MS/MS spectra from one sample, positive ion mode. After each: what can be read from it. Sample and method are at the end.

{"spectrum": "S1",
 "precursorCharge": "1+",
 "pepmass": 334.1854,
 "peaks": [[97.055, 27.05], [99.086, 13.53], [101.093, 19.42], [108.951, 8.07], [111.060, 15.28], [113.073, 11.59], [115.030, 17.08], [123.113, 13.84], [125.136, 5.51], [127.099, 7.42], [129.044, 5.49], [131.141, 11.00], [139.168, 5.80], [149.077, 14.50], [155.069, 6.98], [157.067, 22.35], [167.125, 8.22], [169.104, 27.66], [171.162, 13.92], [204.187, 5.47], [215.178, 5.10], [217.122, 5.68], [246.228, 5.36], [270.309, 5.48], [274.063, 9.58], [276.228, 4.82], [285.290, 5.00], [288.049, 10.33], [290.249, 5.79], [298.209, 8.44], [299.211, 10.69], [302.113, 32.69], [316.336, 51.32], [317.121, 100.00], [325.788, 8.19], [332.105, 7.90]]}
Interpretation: Composition C15H28NO7+; not identified further. A better scan would help confirm this. Some main peaks are unassigned, so the spectrum may be mixed. Retention time: 2.4 min.

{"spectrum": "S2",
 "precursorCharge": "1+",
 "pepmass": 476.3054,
 "peaks": [[97.064, 3.72], [99.043, 3.82], [113.059, 3.77], [131.070, 4.52, "C6H11O3+"], [133.086, 100.00, "C6H13O3+ (piece *CCOCCOCCO)"], [177.112, 27.49, "C8H17O4+ (piece *CCOCCOCCOCCO)"], [221.138, 3.76], [459.279, 6.92, "C20H43O11+ loss of NH3"]]}
Interpretation: Likely decaethylene glycol, OCCOCCOCCOCCOCCOCCOCCOCCOCCOCCO (C20H42O11, [M+NH4]+). Class: Organooxygen compounds. Retention time: 2.6 min.
Chance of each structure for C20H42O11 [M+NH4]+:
- decaethylene glycol, OCCOCCOCCOCCOCCOCCOCCOCCOCCOCCO, p=0.85
- not listed, p=0.15

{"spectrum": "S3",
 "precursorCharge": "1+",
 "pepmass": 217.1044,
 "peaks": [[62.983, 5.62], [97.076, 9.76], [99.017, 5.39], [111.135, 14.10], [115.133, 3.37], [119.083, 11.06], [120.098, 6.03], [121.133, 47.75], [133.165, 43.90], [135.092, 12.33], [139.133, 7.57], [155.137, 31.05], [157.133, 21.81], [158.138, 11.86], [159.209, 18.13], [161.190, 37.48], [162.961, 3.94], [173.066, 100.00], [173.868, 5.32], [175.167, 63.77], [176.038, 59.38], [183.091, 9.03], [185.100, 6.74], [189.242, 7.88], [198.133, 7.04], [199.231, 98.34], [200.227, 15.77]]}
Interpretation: Fragments with one fitting formula: 135.092 C8H11N2+, 97.076 C5H9N2+. Retention time: 2.6 min.

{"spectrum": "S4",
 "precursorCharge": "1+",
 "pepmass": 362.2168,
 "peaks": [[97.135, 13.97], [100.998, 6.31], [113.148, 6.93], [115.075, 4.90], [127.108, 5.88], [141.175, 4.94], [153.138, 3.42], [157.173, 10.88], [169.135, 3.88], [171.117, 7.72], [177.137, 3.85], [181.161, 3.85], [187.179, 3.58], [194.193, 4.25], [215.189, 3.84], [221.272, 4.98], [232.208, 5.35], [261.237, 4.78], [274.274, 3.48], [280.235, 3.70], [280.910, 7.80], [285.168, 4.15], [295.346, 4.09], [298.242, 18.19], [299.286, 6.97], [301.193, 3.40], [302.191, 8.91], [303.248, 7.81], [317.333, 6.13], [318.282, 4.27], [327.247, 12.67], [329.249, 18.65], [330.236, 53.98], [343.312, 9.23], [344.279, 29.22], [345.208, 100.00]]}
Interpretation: Ion formula probably C17H32NO7+. A better scan would help confirm this. Some main peaks are unassigned, so the spectrum may be mixed. Retention time: 2.7 min.

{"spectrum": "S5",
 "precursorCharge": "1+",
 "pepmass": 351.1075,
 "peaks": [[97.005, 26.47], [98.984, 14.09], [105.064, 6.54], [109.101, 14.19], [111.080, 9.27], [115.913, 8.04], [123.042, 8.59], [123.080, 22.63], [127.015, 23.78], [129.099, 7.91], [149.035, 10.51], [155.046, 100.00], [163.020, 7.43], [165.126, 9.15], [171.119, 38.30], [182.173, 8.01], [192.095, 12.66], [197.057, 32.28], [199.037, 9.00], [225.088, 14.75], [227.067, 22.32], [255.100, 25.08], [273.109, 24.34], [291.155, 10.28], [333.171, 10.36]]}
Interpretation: Fragments with one fitting formula: 123.080 C8H11O+, 111.080 C7H11O+, 109.101 C8H13+. Retention time: 2.5 min.

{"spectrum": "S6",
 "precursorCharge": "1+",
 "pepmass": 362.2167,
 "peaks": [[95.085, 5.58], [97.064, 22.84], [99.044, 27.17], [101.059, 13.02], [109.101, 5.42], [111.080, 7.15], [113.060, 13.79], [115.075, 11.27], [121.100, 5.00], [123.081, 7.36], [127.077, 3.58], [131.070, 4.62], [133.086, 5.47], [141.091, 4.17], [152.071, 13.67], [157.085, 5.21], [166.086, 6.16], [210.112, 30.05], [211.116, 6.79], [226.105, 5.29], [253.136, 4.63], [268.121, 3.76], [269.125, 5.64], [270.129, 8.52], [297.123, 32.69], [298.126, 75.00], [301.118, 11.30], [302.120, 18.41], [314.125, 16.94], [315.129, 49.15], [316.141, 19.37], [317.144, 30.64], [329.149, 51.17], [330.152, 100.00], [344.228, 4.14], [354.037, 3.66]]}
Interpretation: Composition C17H32NO7+; not identified further. A better scan would help confirm this. Some main peaks are unassigned, so the spectrum may be mixed. Retention time: 2.5 min.

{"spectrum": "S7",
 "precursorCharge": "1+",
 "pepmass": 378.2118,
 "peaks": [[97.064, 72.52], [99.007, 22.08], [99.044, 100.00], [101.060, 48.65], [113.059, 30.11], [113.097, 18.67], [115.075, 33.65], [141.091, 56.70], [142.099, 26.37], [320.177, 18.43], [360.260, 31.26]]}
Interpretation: Ranked ion formulas (unconfirmed): C17H32NO8+ 0.73; C18H36NO3S2+ 0.11. The first would be C17H28O8 as [M+NH4]+. If C17H32NO8+: assigned ions: 141.091 C8H13O2+, 115.075 C6H11O2+, 113.097 C7H13O+, 113.059 C6H9O2+, 101.060 C5H9O2+, 99.044 C5H7O2+, 99.007 C4H3O3+, 97.064 C6H9O+. Retention time: 2.8 min.

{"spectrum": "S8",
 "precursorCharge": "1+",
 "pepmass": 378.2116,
 "peaks": [[97.064, 88.07, "C6H9O+"], [99.044, 100.00, "C5H7O2+"], [101.060, 30.74, "C5H9O2+"], [113.059, 46.43, "C6H9O2+"], [115.076, 53.91, "C6H11O2+"], [119.113, 17.46], [119.116, 17.58], [121.147, 23.41], [123.080, 46.56, "C8H11O+"], [125.059, 21.39, "C7H9O2+"], [131.070, 60.12, "C6H11O3+"], [141.091, 62.80, "C8H13O2+"], [166.989, 24.93], [183.014, 22.02, "C4H7O8+"], [297.226, 24.67], [345.167, 39.36], [346.169, 47.71]]}
Interpretation: Ion formula probably C17H32NO8+. This ion alone may not settle the call. Retention time: 2.6 min.

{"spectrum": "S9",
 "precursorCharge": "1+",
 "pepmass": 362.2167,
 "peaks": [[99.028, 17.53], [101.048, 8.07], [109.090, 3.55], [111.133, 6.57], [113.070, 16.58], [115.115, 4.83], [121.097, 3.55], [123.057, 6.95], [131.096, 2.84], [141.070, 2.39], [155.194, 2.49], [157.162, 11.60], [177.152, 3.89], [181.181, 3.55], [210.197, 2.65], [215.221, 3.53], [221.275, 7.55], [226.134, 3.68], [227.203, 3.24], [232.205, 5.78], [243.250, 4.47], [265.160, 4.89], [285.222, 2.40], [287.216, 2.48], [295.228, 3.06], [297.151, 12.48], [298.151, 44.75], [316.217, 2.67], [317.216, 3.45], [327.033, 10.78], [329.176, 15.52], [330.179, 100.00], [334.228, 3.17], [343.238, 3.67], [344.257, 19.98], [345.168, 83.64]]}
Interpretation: Composition C17H32NO7+; not identified further. A better scan would help confirm this. Some main peaks are unassigned, so the spectrum may be mixed. Retention time: 2.5 min.

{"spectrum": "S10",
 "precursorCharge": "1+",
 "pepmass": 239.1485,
 "peaks": [[123.080, 3.44], [133.086, 100.00, "C6H13O3+ (piece *CCOCCOCCO)"], [151.096, 8.75, "C6H15O4+ (piece *OCCOCCOCCO)"], [177.112, 11.74, "C8H17O4+ (piece *CCOCCOCCOCCO)"], [181.086, 4.94], [193.122, 4.19], [195.122, 8.01, "C8H19O5+ loss of C2H4O"], [221.117, 3.73], [221.153, 2.20], [239.148, 22.24, "C10H23O6+ precursor"]]}
Interpretation: Likely pentaethylene glycol, OCCOCCOCCOCCOCCO (C10H22O6, [M+H]+). Retention time: 2.5 min.
Chance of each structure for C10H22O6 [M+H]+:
- pentaethylene glycol, OCCOCCOCCOCCOCCO, p=0.89
- not listed, p=0.11

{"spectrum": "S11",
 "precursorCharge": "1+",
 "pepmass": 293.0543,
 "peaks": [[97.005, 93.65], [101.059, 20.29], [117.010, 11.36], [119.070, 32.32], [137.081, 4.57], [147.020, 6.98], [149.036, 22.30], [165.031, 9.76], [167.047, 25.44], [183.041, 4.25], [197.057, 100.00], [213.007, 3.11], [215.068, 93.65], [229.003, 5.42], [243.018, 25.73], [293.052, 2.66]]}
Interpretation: Likely inorganic or metal-containing ion. A better scan would help confirm this. Retention time: 2.5 min.

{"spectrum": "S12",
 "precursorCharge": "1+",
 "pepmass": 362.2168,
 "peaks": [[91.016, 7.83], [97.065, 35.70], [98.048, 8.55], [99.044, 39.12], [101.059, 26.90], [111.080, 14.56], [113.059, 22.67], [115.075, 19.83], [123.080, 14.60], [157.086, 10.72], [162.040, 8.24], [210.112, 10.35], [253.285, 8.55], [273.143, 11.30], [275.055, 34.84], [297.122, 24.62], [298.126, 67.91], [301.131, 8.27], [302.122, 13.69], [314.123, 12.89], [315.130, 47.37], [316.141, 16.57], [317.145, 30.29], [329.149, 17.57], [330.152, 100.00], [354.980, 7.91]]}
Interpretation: Composition C17H32NO7+; not identified further. A better scan would help confirm this. Retention time: 2.7 min.

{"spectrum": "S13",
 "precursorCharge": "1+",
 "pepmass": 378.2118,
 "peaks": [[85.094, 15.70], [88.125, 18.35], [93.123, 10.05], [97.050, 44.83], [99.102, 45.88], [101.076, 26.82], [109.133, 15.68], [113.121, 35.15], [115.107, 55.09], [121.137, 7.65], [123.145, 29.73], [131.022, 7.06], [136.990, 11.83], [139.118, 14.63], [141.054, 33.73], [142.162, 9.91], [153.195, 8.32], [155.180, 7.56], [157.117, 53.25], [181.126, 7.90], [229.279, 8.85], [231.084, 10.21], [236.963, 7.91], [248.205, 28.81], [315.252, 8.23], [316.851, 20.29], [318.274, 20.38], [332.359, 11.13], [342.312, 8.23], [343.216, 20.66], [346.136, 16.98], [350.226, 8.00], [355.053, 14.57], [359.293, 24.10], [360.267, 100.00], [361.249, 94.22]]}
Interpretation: Fragments with one fitting formula: 155.180 C11H23+, 141.054 C7H9O3+. Retention time: 2.4 min.

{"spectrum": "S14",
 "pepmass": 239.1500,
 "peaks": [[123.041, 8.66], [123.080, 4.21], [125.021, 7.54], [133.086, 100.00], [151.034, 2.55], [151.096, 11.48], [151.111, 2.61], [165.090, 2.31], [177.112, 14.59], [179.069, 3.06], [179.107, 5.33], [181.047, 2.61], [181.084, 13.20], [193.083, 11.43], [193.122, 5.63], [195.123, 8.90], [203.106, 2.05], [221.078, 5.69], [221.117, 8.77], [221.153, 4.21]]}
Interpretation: Fragments with one fitting formula: 151.096 C6H15O4+, 133.086 C6H13O3+. Often a marker: 133.086 (polyethylene glycol unit); isomers are possible. Retention time: 2.7 min.

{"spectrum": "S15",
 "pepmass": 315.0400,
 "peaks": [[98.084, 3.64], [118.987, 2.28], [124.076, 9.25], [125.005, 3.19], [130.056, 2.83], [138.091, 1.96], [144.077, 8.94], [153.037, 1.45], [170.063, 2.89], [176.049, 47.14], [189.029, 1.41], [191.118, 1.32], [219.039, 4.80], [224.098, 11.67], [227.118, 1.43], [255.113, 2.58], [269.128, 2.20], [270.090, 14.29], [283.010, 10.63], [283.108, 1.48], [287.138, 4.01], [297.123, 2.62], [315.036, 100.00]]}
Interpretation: Fragments with one fitting formula: 124.076 C7H10NO+. Retention time: 2.7 min.

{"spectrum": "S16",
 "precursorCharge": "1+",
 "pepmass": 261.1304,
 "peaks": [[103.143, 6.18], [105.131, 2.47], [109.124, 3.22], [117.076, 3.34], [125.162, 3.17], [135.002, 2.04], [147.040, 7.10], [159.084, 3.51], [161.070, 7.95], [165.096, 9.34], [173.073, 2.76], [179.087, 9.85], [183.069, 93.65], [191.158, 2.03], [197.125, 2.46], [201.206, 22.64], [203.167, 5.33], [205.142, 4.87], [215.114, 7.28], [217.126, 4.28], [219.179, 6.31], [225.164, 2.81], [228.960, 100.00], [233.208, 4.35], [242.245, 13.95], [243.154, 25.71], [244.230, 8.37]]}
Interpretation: Composition C10H22NaO6+; not identified further. This ion alone may not settle the call. Some main peaks are unassigned, so the spectrum may be mixed. Retention time: 2.7 min.

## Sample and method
Sample origin: Homo sapiens
Acquired on: LTQ Velos ETD
Clinical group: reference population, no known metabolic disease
Material: blood plasma
Method: LC-MS/MS lipidomics positive mode
Study: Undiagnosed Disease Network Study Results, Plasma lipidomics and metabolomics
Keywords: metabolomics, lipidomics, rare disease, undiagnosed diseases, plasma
